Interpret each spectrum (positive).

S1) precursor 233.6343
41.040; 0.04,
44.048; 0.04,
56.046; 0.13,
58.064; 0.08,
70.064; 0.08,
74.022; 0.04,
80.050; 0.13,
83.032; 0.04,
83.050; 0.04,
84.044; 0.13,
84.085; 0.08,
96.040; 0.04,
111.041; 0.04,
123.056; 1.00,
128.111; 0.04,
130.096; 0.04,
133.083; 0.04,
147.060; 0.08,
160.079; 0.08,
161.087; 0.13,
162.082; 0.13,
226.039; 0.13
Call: Formula: undetermined. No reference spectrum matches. The spectrum may be mixed. Eluted at 490 s.

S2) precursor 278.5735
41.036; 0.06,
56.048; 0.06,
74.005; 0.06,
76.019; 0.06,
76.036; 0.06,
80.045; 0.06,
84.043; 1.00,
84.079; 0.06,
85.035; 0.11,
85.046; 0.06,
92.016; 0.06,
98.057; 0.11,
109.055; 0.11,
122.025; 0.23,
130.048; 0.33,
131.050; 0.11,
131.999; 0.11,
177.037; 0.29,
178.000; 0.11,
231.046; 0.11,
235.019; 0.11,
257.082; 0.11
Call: Formula: undetermined. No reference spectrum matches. Eluted at 491 s.

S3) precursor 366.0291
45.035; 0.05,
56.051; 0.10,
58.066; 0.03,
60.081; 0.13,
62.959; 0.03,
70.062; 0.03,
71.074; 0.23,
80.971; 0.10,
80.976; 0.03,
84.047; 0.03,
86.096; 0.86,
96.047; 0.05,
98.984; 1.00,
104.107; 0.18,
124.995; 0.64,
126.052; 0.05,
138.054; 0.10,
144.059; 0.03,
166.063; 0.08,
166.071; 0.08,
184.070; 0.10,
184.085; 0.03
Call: Low-mass fragments fit 104.107 C5H14NO+, 86.096 C5H12N+, 60.081 C3H10N+, 56.051 C3H6N+. Candidate ion formulas, none certain: C10H17NNaO8S2+ (score 0.19, explains 87%). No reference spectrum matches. Eluted at 497 s.

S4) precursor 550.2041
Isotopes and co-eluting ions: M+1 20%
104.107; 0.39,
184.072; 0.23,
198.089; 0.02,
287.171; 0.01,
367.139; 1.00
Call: Low-mass fragments fit 104.107 C5H14NO+. Candidate ion formulas, none certain: C23H37NO12P+ (score 0.37, explains 100%); C28H33NNaO9+ (score 0.11, explains 100%). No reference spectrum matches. Eluted at 499 s.

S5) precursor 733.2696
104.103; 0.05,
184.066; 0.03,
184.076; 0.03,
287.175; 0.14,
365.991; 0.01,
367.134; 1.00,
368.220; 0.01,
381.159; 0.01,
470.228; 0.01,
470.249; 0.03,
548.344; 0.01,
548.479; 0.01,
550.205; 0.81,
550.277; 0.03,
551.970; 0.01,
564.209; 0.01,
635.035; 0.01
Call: Formula: undetermined. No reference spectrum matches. Eluted at 499 s.

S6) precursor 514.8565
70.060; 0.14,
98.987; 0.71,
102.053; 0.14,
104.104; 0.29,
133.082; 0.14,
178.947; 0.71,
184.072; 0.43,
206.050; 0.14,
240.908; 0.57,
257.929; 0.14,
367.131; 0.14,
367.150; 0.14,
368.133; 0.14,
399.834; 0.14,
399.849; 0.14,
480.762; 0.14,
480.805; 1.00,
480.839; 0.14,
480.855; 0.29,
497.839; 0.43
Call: Reads as inorganic or metal-containing ion. Eluted at 504 s.

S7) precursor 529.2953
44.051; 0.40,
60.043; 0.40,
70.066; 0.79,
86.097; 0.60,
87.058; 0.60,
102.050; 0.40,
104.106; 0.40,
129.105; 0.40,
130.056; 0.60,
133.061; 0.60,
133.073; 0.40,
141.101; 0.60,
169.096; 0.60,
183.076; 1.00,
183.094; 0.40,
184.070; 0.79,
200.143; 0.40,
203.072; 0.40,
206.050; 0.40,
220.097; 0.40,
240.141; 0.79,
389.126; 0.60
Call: Low-mass fragments fit 104.106 C5H14NO+, 86.097 C5H12N+, 70.066 C4H8N+. Formula: undetermined. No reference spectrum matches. Eluted at 507 s.

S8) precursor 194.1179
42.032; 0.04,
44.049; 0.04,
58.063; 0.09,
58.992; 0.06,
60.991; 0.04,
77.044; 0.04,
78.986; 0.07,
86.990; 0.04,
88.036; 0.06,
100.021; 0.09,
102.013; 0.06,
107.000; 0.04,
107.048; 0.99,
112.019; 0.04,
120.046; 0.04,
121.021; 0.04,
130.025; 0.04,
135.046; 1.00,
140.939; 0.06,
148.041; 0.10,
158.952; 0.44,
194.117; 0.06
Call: Ion formula C11H16NO2+; adduct and structure open. Some main peaks are unassigned, so the spectrum may be mixed. Eluted at 515 s.

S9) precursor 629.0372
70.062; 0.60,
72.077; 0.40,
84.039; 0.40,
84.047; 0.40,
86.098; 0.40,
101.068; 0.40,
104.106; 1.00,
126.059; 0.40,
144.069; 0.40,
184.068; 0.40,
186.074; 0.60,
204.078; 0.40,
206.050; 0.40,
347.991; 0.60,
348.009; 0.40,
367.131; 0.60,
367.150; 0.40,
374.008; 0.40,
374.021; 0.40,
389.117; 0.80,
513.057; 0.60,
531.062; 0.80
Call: Precursor loses H3PO4 to 531.062. Low-mass fragments fit 104.106 C5H14NO+. Formula: undetermined. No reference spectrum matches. Eluted at 517 s.

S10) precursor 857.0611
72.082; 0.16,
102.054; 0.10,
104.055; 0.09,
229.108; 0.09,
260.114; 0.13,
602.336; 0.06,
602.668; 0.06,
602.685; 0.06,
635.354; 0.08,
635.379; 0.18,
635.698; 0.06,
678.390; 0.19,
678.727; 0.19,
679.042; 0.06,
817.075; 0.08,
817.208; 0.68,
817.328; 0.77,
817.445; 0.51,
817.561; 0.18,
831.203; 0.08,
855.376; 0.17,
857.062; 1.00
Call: Low-mass fragments fit 102.054 C4H8NO2+, 72.082 C4H10N+. Formula: undetermined. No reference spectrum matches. The spectrum may be mixed. Eluted at 520 s.

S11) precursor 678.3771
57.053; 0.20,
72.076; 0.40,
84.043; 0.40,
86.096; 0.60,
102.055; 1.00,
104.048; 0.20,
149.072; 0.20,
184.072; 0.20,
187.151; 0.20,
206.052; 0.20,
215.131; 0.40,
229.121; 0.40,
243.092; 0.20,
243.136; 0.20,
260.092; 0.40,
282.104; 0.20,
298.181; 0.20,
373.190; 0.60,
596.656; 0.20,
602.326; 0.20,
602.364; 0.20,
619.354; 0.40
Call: Low-mass fragments fit 102.055 C4H8NO2+, 86.096 C5H12N+. Formula: undetermined. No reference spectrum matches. The spectrum may be mixed. Eluted at 521 s.

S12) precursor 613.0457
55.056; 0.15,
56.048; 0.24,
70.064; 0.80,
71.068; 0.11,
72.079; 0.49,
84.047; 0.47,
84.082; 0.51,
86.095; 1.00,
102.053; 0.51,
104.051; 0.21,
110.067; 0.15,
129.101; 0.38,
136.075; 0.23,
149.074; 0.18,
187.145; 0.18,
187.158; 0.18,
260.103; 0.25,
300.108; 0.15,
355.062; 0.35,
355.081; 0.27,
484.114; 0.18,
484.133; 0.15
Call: Low-mass fragments fit 84.082 C5H10N+, 72.079 C4H10N+, 70.064 C4H8N+. Formula: undetermined. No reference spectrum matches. The spectrum may be mixed. Eluted at 522 s.

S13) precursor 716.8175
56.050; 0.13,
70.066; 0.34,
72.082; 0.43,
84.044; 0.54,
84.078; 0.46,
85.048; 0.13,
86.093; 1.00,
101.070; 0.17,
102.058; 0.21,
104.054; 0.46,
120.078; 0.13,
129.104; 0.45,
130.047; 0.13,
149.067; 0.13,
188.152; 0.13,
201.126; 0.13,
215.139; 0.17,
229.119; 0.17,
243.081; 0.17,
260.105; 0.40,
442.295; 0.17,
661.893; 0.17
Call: Low-mass fragments fit 101.070 C4H9N2O+, 84.044 C4H6NO+, 72.082 C4H10N+, 70.066 C4H8N+, 56.050 C3H6N+. Formula: undetermined. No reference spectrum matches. The spectrum may be mixed. Eluted at 522 s.

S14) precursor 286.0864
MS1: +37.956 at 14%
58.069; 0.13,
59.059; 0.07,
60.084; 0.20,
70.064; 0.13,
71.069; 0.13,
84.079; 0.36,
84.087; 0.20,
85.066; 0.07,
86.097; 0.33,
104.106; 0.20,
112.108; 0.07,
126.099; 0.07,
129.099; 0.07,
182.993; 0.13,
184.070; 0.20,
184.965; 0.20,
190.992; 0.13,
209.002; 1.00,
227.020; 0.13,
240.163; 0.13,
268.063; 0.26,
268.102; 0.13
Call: Low-mass fragments fit 104.106 C5H14NO+, 86.097 C5H12N+, 70.064 C4H8N+, 59.059 C2H7N2+. Formula: undetermined. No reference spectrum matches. Eluted at 527 s.

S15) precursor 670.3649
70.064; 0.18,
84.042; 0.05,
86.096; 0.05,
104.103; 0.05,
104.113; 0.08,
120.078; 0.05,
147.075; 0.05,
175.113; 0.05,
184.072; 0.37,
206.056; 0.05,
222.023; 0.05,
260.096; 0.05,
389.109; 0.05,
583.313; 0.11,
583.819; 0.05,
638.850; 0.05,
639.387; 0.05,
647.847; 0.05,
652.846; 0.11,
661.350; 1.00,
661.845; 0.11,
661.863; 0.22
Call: Low-mass fragments fit 147.075 C5H11N2O3+, 86.096 C5H12N+, 70.064 C4H8N+. Formula: undetermined. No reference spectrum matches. Eluted at 529 s.

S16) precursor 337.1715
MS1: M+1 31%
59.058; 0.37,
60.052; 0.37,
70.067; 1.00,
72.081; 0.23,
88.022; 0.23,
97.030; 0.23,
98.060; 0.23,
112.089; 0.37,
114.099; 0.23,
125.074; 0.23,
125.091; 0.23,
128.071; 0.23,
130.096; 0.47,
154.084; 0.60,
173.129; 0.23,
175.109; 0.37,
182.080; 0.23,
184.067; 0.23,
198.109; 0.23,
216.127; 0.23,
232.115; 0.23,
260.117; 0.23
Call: Low-mass fragments fit 130.096 C5H12N3O+, 128.071 C6H10NO2+, 72.081 C4H10N+. Formula: undetermined. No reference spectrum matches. Eluted at 532 s.

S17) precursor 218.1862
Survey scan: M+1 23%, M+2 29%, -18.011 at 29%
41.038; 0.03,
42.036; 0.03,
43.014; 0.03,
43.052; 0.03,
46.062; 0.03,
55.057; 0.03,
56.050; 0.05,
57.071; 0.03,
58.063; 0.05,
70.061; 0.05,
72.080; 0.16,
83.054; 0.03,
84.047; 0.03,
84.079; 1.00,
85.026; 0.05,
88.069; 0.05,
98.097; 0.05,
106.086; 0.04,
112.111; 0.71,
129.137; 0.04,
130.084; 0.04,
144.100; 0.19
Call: Ion formula C10H24N3O2+; adduct and structure open. This scan alone may not settle the call. Some main peaks are unassigned, so the spectrum may be mixed. Eluted at 535 s.

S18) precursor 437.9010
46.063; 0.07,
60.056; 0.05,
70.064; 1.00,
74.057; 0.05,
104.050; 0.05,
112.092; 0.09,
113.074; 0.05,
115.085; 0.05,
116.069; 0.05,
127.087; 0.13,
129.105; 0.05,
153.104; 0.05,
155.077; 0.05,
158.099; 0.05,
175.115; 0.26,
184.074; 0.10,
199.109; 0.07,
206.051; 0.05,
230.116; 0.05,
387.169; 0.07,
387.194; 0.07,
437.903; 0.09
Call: Low-mass fragments fit 116.069 C5H10NO2+, 115.085 C5H11N2O+, 104.050 C7H6N+, 70.064 C4H8N+. Formula: undetermined. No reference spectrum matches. Eluted at 536 s.

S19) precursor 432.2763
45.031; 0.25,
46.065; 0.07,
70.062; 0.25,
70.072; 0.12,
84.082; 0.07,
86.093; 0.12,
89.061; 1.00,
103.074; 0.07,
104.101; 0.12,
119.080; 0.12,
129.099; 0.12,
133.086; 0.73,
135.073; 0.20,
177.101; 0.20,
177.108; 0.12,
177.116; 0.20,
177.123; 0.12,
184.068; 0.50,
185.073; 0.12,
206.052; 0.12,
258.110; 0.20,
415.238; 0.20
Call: Ion formula probably C18H42NO10+. This spectrum alone may not be enough to confirm it. Some main peaks are unassigned, so the spectrum may be mixed. Eluted at 537 s.

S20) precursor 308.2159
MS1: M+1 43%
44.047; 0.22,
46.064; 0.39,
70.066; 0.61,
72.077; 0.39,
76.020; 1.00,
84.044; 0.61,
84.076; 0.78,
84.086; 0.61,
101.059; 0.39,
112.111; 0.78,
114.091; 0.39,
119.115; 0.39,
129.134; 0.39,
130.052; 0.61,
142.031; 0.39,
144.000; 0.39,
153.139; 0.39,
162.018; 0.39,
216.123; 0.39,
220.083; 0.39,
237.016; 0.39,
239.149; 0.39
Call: Low-mass fragments fit 153.139 C9H17N2+, 112.111 C7H14N+, 84.044 C4H6NO+, 70.066 C4H8N+, 46.064 C2H8N+. Formula: undetermined. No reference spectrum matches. Eluted at 538 s.

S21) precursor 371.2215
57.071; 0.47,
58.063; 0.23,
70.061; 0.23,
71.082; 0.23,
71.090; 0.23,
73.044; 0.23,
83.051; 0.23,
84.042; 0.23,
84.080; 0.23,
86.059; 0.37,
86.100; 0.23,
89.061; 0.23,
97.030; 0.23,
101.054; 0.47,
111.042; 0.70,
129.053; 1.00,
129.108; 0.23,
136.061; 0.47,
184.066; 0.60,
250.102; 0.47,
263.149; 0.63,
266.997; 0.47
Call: Low-mass fragments fit 97.030 C5H5O2+, 86.059 C4H8NO+, 84.080 C5H10N+, 57.071 C4H9+. Formula: undetermined. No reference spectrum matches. The spectrum may be mixed. Eluted at 547 s.

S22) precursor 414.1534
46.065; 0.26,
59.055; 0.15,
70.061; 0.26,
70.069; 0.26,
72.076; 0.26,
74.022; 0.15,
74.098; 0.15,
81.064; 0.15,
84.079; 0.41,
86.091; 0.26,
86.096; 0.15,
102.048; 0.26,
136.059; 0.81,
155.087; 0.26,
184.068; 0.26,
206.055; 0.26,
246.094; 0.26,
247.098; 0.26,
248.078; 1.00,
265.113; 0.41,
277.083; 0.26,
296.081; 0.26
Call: Low-mass fragments fit 86.096 C5H12N+, 84.079 C5H10N+, 46.065 C2H8N+. Formula: undetermined. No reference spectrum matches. Eluted at 548 s.

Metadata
Source: Homo sapiens
Acquired on: ABI Sciex 6600 TripleTOF
Genotype: wild type
Strain: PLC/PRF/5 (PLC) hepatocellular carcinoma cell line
Material: Cultured cells
Sample: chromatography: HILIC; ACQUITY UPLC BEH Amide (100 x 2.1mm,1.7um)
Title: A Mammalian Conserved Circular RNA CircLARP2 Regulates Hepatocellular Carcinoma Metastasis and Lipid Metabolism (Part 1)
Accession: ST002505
